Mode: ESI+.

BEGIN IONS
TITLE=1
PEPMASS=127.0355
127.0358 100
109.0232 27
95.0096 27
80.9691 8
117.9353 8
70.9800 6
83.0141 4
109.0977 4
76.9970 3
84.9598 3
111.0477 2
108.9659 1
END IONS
Losses from the precursor: CH4O to 95.0096. Observed at 11.6 min.

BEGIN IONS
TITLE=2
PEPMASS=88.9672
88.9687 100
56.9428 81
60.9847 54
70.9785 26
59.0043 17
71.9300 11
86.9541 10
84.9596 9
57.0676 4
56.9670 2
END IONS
Reads as inorganic or metal-containing ion. Observed at 11.6 min.

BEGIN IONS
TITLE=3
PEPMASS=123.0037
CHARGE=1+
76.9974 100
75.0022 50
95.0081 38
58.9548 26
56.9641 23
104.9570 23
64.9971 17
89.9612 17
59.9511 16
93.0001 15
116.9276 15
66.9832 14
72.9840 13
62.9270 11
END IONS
Losses from the precursor: CO to 95.0081, CH2O2 to 76.9974. Observed at 11.7 min.

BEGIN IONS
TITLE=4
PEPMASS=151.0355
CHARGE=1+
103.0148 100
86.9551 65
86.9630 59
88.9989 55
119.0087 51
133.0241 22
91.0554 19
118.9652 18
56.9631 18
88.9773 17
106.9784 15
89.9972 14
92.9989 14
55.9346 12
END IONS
Losses from the precursor: H2O to 133.0241, CH4O to 119.0087. Observed at 11.7 min.

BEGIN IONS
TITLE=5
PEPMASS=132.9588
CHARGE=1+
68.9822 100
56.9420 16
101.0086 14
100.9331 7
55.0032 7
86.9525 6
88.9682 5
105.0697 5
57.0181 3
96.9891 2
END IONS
Reads as inorganic or metal-containing ion. Observed at 11.7 min.

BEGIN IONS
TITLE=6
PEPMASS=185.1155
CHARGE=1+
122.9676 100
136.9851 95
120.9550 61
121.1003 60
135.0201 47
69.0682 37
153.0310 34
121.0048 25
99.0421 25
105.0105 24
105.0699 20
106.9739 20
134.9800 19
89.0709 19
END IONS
Unassigned. Observed at 11.8 min.

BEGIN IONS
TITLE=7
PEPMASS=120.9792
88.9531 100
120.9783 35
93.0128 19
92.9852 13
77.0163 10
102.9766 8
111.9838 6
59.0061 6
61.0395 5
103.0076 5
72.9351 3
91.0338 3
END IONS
Losses from the precursor: CO to 92.9852, CH4O to 88.9531. Observed at 12.0 min.

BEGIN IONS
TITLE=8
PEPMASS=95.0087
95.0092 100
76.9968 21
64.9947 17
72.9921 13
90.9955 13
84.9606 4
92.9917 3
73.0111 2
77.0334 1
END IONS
Losses from the precursor: H2O to 76.9968. Observed at 12.0 min.

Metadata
Acquired on: 6545 Q-TOF LC/MS
Run type: blank
Project: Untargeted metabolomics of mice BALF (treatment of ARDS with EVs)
Keywords: BALF, Mouse, ARDS, Lung inflammation, Extracellular vesicles
